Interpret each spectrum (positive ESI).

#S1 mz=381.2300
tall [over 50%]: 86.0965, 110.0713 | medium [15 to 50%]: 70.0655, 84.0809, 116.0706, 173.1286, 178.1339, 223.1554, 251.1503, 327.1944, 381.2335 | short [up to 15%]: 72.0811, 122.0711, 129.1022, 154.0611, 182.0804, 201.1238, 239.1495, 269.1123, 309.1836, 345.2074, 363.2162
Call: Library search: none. Tentative formulas, best first: C22H29N4O2+, score 0.13. Neutral losses: 2 H2O to 345.2074. Low-mass fragments fit 116.0706 C5H10NO2+, 86.0965 C5H12N+, 84.0809 C5H10N+, 72.0811 C4H10N+, 70.0655 C4H8N+. Observed at 105 s.

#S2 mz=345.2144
tall [over 50%]: 72.0811 [C4H10N+], 86.0965 [C5H12N+], 186.1236 [C8H16N3O2+] | medium [15 to 50%]: 141.1021 [C7H13N2O+], 169.0972 [C8H13N2O2+], 200.1393 [C9H18N3O2+], 214.1187 [C9H16N3O3+], 228.1344 [C10H18N3O3+], 244.1236 | short [up to 15%]: 70.0654 [C4H8N+], 84.0809 [C5H10N+], 87.0554 [C3H7N2O+], 116.0705 [C5H10NO2+], 127.0865 [C6H11N2O+], 132.1020 [C6H14NO2+], 152.0705 [C8H10NO2+], 183.1128 [C9H15N2O2+], 187.1276, 201.1230 [C9H17N2O3+], 215.1025 [C9H15N2O4+], 232.1292 [C9H18N3O4+], 311.1586
Call: Ion C15H29N4O5+, likely [M+H]+ of C15H28N4O5; structure open. Observed at 105 s.
Candidates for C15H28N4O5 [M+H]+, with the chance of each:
  Val-Asn-Ile, CCC(C)C(NC(=O)C(CC(N)=O)NC(=O)C(N)C(C)C)C(=O)O, p=16%
  Val-Asn-Leu, CC(C)CC(NC(=O)C(CC(N)=O)NC(=O)C(N)C(C)C)C(=O)O, p=14%
  none of these, p=70%

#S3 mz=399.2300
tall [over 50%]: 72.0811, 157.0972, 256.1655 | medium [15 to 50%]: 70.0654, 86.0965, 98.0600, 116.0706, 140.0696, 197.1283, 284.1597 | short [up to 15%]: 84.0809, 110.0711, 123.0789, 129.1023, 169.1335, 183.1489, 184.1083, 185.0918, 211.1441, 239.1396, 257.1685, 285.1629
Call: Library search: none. Tentative formulas, best first: C20H35N2O4S+, score 0.15. Low-mass fragments fit 116.0706 C5H10NO2+, 86.0965 C5H12N+, 84.0809 C5H10N+, 72.0811 C4H10N+, 70.0654 C4H8N+. Observed at 106 s.

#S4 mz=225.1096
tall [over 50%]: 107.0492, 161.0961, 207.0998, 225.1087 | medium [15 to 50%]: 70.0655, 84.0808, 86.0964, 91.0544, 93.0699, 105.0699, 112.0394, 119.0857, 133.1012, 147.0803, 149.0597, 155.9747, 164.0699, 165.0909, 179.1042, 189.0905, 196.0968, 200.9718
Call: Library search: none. Formula: undetermined. Neutral losses: H2O to 207.0998, CH2O2 to 179.1042. Low-mass fragments fit 86.0964 C5H12N+, 84.0808 C5H10N+, 70.0655 C4H8N+. Observed at 106 s.

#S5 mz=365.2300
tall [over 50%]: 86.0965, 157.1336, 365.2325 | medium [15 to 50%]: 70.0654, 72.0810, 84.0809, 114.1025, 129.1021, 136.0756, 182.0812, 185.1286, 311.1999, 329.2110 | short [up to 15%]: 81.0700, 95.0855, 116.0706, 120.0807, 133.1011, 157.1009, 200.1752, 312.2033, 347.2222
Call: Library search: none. Formula: undetermined. Neutral losses: 2 H2O to 329.2110, 3 H2O to 311.1999. Low-mass fragments fit 157.1009 C12H13+, 133.1011 C10H13+, 120.0807 C8H10N+, 116.0706 C5H10NO2+, 95.0855 C7H11+, 86.0965 C5H12N+, 84.0809 C5H10N+, 81.0700 C6H9+, 72.0810 C4H10N+, 70.0654 C4H8N+. Observed at 106 s.

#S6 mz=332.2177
tall [over 50%]: 173.1285 [C8H17N2O2+] | medium [15 to 50%]: 107.0491 [C7H7O+], 201.1233 [C9H17N2O3+] | short [up to 15%]: 70.0654, 72.0811 [C4H10N+], 74.0603 [C3H8NO+], 84.0445, 84.0809, 86.0965 [C5H12N+], 101.0709 [C4H9N2O+], 123.0440, 123.0916 [C7H11N2+], 128.1069 [C7H14NO+], 129.1021 [C6H13N2O+], 137.0597 [C8H9O2+], 153.0548, 167.0704 [C9H11O3+], 174.1323, 179.0338 [C9H7O4+], 187.1441, 200.1029, 202.1262
Call: Ion C15H30N3O5+, likely [M+H]+ of C15H29N3O5; structure open. Observed at 107 s.
Candidates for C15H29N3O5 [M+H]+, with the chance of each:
  Thr-Val-Leu, CC(C)CC(NC(=O)C(NC(=O)C(N)C(C)O)C(C)C)C(=O)O, p=20%
  Thr-Val-Ile, CCC(C)C(NC(=O)C(NC(=O)C(N)C(C)O)C(C)C)C(=O)O, p=14%
  none of these, p=66%

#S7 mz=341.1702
tall [over 50%]: 341.1706 [C16H25N2O6+ (precursor)] | medium [15 to 50%]: 205.0971 [C11H13N2O2+] | short [up to 15%]: 55.0547 [C4H7+], 70.0654 [C4H8N+], 72.0810 [C4H10N+], 83.0492 [C5H7O+], 84.0809 [C5H10N+], 86.0965 [C5H12N+], 101.0597 [C5H9O2+], 122.0714, 123.0551 [C6H7N2O+], 167.0814 [C8H11N2O2+], 180.0651 [C9H10NO3+], 187.0860 [C11H11N2O+], 198.0758 [C9H12NO4+], 206.1009, 223.1080 [C11H15N2O3+], 241.1181 [C11H17N2O4+], 242.1196, 287.1388 [C16H19N2O3+ (3 H2O lost)], 293.1613, 323.1609 [C16H23N2O5+ (H2O lost)]
Call: Ion C16H25N2O6+, likely [M+H]+ of C16H24N2O6; structure open. Observed at 107 s.

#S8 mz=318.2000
tall [over 50%]: 159.1128 [C7H15N2O2+], 173.1284 [C8H17N2O2+] | medium [15 to 50%]: 72.0810 [C4H10N+], 86.0965 [C5H12N+], 187.1076 [C8H15N2O3+], 201.1231 [C9H17N2O3+] | short [up to 15%]: 60.0448 [C2H6NO+], 70.0654 [C4H8N+], 81.0701, 84.0809 [C5H10N+], 87.0553 [C3H7N2O+], 114.0913 [C6H12NO+], 118.0862, 125.0595, 128.1067, 129.1022 [C6H13N2O+], 132.1018 [C6H14NO2+], 160.1165, 174.1321, 188.1111, 231.1698, 235.1693
Call: [M+H]+ of C14H27N3O5; a weak lead is Ser-Val-Leu, CC(C)CC(NC(=O)C(NC(=O)C(N)CO)C(C)C)C(=O)O or something close to it. Likely class: Carboxylic acids and derivatives. Observed at 107 s.
Candidates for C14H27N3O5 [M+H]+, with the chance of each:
  Ser-Val-Ile, CCC(C)C(NC(=O)C(NC(=O)C(N)CO)C(C)C)C(=O)O, p=20%
  Ser-Val-Leu, CC(C)CC(NC(=O)C(NC(=O)C(N)CO)C(C)C)C(=O)O, p=15%
  Ser-Leu-Val, CC(C)CC(NC(=O)C(N)CO)C(=O)NC(C(=O)O)C(C)C, p=7%
  none of these, p=58%

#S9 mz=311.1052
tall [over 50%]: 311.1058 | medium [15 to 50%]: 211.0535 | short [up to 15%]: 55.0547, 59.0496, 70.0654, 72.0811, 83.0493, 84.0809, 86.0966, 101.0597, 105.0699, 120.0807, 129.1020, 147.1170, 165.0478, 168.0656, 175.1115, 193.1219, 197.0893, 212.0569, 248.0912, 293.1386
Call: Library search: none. Tentative formulas, best first: C14H19N2O4S+, score 0.77. The first would be C14H18N2O4S as [M+H]+. If C14H19N2O4S+: fragment formulas: 248.0912 C13H14NO4+, 211.0535 C9H11N2O2S+, 165.0478 C8H9N2S+, 147.1170 C11H15+, 120.0807 C8H10N+, 101.0597 C5H9O2+, 86.0966 C5H12N+, 84.0809 C5H10N+, 83.0493 C5H7O+, 72.0811 C4H10N+, 70.0654 C4H8N+, 55.0547 C4H7+. Neutral losses: C6H10O4 to 165.0478. Observed at 107 s.

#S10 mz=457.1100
tall [over 50%]: 70.0654 [C4H8N+], 72.0810 [C4H10N+], 86.0965 [C5H12N+], 129.1022 [C6H13N2O+], 243.0877, 359.1350 [C17H19N4O5+ (H3PO4 lost)], 439.1009 [C17H20N4O8P+ (H2O lost)] | medium [15 to 50%]: 81.0336 [C5H5O+], 84.0809 [C5H10N+], 99.0442 [C5H7O2+], 116.0707 [C5H10NO2+], 117.0547 [C5H9O3+], 133.0608 [C4H9N2O3+], 136.0755 [C8H10NO+], 151.0386, 185.1648, 187.1074 [C8H15N2O3+], 213.1592, 246.1456, 341.1248, 457.1131 [C17H22N4O9P+ (precursor)] | short [up to 15%]: 440.1017
Call: [M+H]+ of C17H21N4O9P, probably flavin mononucleotide, Cc1cc2nc3c(O)nc(=O)nc-3n(CC(O)C(O)C(O)COP(=O)(O)O)c2cc1C. Observed at 108 s.
Candidates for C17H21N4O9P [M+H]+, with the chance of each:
  flavin mononucleotide, Cc1cc2nc3c(O)nc(=O)nc-3n(CC(O)C(O)C(O)COP(=O)(O)O)c2cc1C, p=84%
  Cc1cc2nc3c(=O)[nH]c(=O)nc-3n(CC(O)C(OP(=O)(O)O)C(O)CO)c2cc1C, p=4%
  none of these, p=12%

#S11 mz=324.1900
tall [over 50%]: 324.1879 [C14H27N3NaO4+ (precursor)] | medium [15 to 50%]: 70.0655 [C4H8N+], 84.0810 [C5H10N+], 86.0965 [C5H12N+], 101.0597 [C5H9O2+], 112.0757 [C6H10NO+], 130.0862 [C6H12NO2+], 140.0705 [C7H10NO2+], 211.1053 [C8H16N2NaO3+], 307.1640 [C14H24N2NaO4+ (NH3 lost)] | short [up to 15%]: 72.0810 [C4H10N+], 82.0652 [C5H8N+], 100.0755 [C5H10NO+], 111.0442 [C6H7O2+], 129.1021 [C6H13N2O+], 154.0840 [C6H13NNaO2+], 157.0605 [C6H9N2O3+], 190.0474, 204.0632, 225.0874, 225.1211 [C9H18N2NaO3+ (C5H9NO lost)], 281.1856 [C13H26N2NaO3+ (HNCO lost)]
Call: Tentative composition C14H27N3NaO4+. Observed at 108 s.

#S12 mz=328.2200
tall [over 50%]: 86.0965 [C5H12N+], 116.0706 [C5H10NO2+] | medium [15 to 50%]: 70.0654 [C4H8N+], 72.0811 [C4H10N+], 89.0598, 185.1647 [C10H21N2O+], 213.1599 [C11H21N2O2+] | short [up to 15%]: 84.0809 [C5H10N+], 87.0997, 98.9843, 101.0598 [C5H9O2+], 117.0743, 120.0808 [C8H10N+], 123.0439 [C7H7O2+], 129.1021 [C6H13N2O+], 132.0110, 133.0858, 137.0233, 180.1018 [C10H14NO2+], 186.1687, 210.1124, 311.1981
Call: [M+H]+ of C16H29N3O4; a weak lead is Leu-Val-Pro, CC(C)CC(N)C(=O)NC(C(=O)N1CCCC1C(=O)O)C(C)C or something close to it. Likely class: Carboxylic acids and derivatives. Observed at 108 s.
Candidates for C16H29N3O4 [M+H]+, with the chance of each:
  Ile-Val-Pro, CCC(C)C(N)C(=O)NC(C(=O)N1CCCC1C(=O)O)C(C)C, p=10%
  Val-Ile-Pro, CCC(C)C(NC(=O)C(N)C(C)C)C(=O)N1CCCC1C(=O)O, p=8%
  Leu-Val-Pro, CC(C)CC(N)C(=O)NC(C(=O)N1CCCC1C(=O)O)C(C)C, p=6%
  Val-Leu-Pro, CC(C)CC(NC(=O)C(N)C(C)C)C(=O)N1CCCC1C(=O)O, p=4%
  none of these, p=72%

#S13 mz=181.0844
tall [over 50%]: 121.0648 [C8H9O+ (C2H4O2 lost)], 135.0803 [C9H11O+ (CH2O2 lost)] | medium [15 to 50%]: 79.0544 [C6H7+], 93.0699 [C7H9+ (C3H4O3 lost)], 107.0491 [C7H7O+ (C3H6O2 lost)], 117.0699 [C9H9+ (CH2O2 + H2O lost)], 135.0914, 136.0754, 138.0913, 163.0750 [C10H11O2+ (H2O lost)], 163.0868, 164.0698 | short [up to 15%]: 80.0496, 91.0542 [C7H7+ (C3H6O3 lost)], 101.0597 [C5H9O2+ (C5H4O lost)], 107.0856 [C8H11+ (C2H2O3 lost)], 121.1011, 122.0598, 139.0863, 140.0706, 163.0391, 181.0850 [C10H13O3+ (precursor)]
Call: Tentative composition C10H13O3+. A better scan would help confirm this. Observed at 108 s.

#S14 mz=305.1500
tall [over 50%]: 70.0655 [C4H8N+], 72.0811 [C4H10N+], 86.0966 [C5H12N+], 136.0757 [C8H10NO+], 150.0550 [C8H8NO2+], 152.0706 [C8H10NO2+], 246.1234 [C15H18O3+•], 288.1339, 305.1469 [C16H21N2O4+ (precursor)] | medium [15 to 50%]: 69.0703 [C5H9+], 81.0701 [C6H9+], 84.0810 [C5H10N+], 97.0651 [C6H9O+], 122.0602 [C7H8NO+], 129.1021 [C6H13N2O+], 138.0912 [C8H12NO+], 164.0708 [C9H10NO2+], 170.0810 [C8H12NO3+], 180.1014 [C10H14NO2+], 233.1181 [C14H17O3+ (C2H4N2O lost)], 287.1370 [C16H19N2O3+ (H2O lost)], 288.1808
Call: Tentative composition C16H21N2O4+. Observed at 109 s.

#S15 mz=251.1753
tall [over 50%]: 251.1753 [C14H23N2O2+ (precursor)] | medium [15 to 50%]: 135.0915 [C8H11N2+], 163.0866 [C9H11N2O+ (C5H12O lost)], 181.0971 [C9H13N2O2+ (C5H10 lost)] | short [up to 15%]: 71.0858 [C5H11+], 72.0810 [C4H10N+], 84.0809 [C5H10N+], 86.0601 [C4H8NO+], 86.0965 [C5H12N+], 104.1070 [C5H14NO+], 107.0492 [C7H7O+], 120.0807 [C8H10N+], 129.1021 [C6H13N2O+], 136.0952, 164.0902, 182.1004, 185.0486, 203.0591, 204.1379 [C13H18NO+ (CH5NO lost)], 205.1223 [C13H17O2+ (CH6N2 lost)], 229.0385, 233.1168
Call: Ion C14H23N2O2+, likely [M+H]+ of C14H22N2O2; structure open. Observed at 109 s.

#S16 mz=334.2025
tall [over 50%]: 316.1903 [C19H26NO3+ (H2O lost)], 334.2010 [C19H28NO4+ (precursor)] | medium [15 to 50%]: 70.0654 [C4H8N+], 86.0965 [C5H12N+], 317.1936 | short [up to 15%]: 72.0811 [C4H10N+], 81.0700, 84.0809 [C5H10N+], 93.0692, 105.0693, 110.0713, 116.0706, 120.0808, 129.1023, 141.1022, 157.1336, 166.0857, 169.0972, 185.1288, 217.1202, 252.1751 [C18H22N+ (CH6O4 lost)], 298.1787 [C19H24NO2+ (2 H2O lost)]
Call: Tentatively Drotebanol, COc1ccc2c(c1OC)C13CCN(C)C(C2)C1(O)CCC(O)C3 (C19H27NO4, [M+H]+). Likely class: Phenanthrenes and derivatives. Observed at 109 s.
Candidates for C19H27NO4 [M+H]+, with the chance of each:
  Drotebanol, COc1ccc2c(c1OC)C13CCN(C)C(C2)C1(O)CCC(O)C3, p=70%
  none of these, p=30%

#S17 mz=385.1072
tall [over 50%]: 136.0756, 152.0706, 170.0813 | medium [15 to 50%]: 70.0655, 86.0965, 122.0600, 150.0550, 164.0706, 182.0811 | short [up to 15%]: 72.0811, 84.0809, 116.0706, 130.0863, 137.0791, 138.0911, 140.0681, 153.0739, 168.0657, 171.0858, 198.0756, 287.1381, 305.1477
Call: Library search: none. Tentative formulas, best first: C16H21N2O7S+, score 0.20. Low-mass fragments fit 116.0706 C5H10NO2+, 86.0965 C5H12N+, 84.0809 C5H10N+, 72.0811 C4H10N+, 70.0655 C4H8N+. Observed at 109 s.

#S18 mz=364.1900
tall [over 50%]: 70.0655 [C4H8N+] | medium [15 to 50%]: 86.0965 [C5H12N+], 171.1130 [C8H15N2O2+], 187.1442 [C9H19N2O2+], 199.1078 [C9H15N2O3+] | short [up to 15%]: 57.0704 [C4H9+], 72.0810 [C4H10N+], 74.0603 [C3H8NO+], 84.0810 [C5H10N+], 110.0713 [C5H8N3+], 116.0707 [C5H10NO2+], 142.1226 [C8H16NO+], 149.0235 [C8H5O3+], 150.0585 [C5H12NO2S+], 166.0862 [C9H12NO2+], 215.1395 [C10H19N2O3+], 251.1061 [C9H19N2O4S+], 267.1339 [C13H19N2O4+ (C2H11NOS lost)], 311.1996, 329.2110, 346.1709, 347.2219
Call: Ion C15H30N3O5S+, likely [M+H]+ of C15H29N3O5S; structure open. A better scan would help confirm this. Observed at 110 s.

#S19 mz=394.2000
tall [over 50%]: 86.0965 [C5H12N+], 120.0808 [C8H10N+] | medium [15 to 50%]: 70.0655 [C4H8N+], 116.0706 [C5H10NO2+], 147.0440 [C9H7O2+], 233.1649 [C14H21N2O+] | short [up to 15%]: 72.0811 [C4H10N+], 84.0809 [C5H10N+], 87.0998, 110.0713 [C5H8N3+], 121.0840, 129.1024 [C6H13N2O+], 136.0757 [C8H10NO+], 139.0391 [C7H7O3+], 177.0548 [C10H9O3+], 234.1695, 255.0651, 261.1601 [C15H21N2O2+], 273.0757, 281.1133 [C13H17N2O5+], 285.0740, 365.1245
Call: Ion C19H28N3O6+, likely [M+H]+ of C19H27N3O6; structure open. Observed at 110 s.
Candidates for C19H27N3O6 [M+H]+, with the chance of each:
  Ile-Phe-Asp, CCC(C)C(N)C(=O)NC(Cc1ccccc1)C(=O)NC(CC(=O)O)C(=O)O, p=24%
  Leu-Phe-Asp, CC(C)CC(N)C(=O)NC(Cc1ccccc1)C(=O)NC(CC(=O)O)C(=O)O, p=5%
  none of these, p=71%

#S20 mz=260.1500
tall [over 50%]: 70.0655 [C4H8N+], 84.0809 [C5H10N+], 86.0966 [C5H12N+], 120.0810 [C8H10N+], 129.1021, 196.1331 [C11H18NO2+ (CH2O2 + H2O lost)], 214.1440 [C11H20NO3+ (CH2O2 lost)] | medium [15 to 50%]: 72.0810 [C4H10N+], 81.0700 [C6H9+], 105.0698 [C8H9+], 107.0856 [C8H11+], 119.0856 [C9H11+], 159.0803 [C11H11O+], 161.0961 [C11H13O+ (CH9NO4 lost)], 177.0910 [C11H13O2+ (CH9NO3 lost)], 179.1064 [C11H15O2+ (CH7NO3 lost)], 187.1324 [C10H19O3+ (C2H3NO2 lost)], 189.0909 [C12H13O2+ (H9NO3 lost)], 207.1015 [C12H15O3+ (2 H2O + NH3 lost)], 216.1137, 242.1738, 260.1475 [C12H22NO5+ (precursor)]
Call: Ion C12H22NO5+, likely [M+H]+ of C12H21NO5; structure open. A better scan would help confirm this. Observed at 110 s.

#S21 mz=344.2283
tall [over 50%]: 89.0598 [C4H9O2+], 133.0859 [C6H13O3+] | medium [15 to 50%]: 177.1121 [C8H17O4+], 327.2009 [C14H31O8+ (NH3 lost)] | short [up to 15%]: 72.0811, 86.0965, 87.0441, 90.0630, 134.0892, 214.1186, 221.1387, 239.1489, 283.1745, 328.2053
Call: Tentatively heptaethylene glycol, OCCOCCOCCOCCOCCOCCOCCO (C14H30O8, [M+NH4]+). Likely class: Organooxygen compounds. Observed at 110 s.
Candidates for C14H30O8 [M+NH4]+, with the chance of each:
  heptaethylene glycol, OCCOCCOCCOCCOCCOCCOCCO, p=70%
  none of these, p=30%

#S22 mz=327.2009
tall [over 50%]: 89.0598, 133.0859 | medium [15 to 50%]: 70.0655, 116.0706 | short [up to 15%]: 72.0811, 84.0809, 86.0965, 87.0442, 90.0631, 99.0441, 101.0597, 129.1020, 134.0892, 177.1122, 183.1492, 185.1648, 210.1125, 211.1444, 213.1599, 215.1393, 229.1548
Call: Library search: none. Formula: undetermined. Low-mass fragments fit 116.0706 C5H10NO2+, 89.0598 C4H9O2+, 86.0965 C5H12N+, 72.0811 C4H10N+, 70.0655 C4H8N+. Observed at 111 s.

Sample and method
Sample origin: Rattus norvegicus
Instrument: Q Exactive
Material: feces
Dataset: ONR RatStudy
Repository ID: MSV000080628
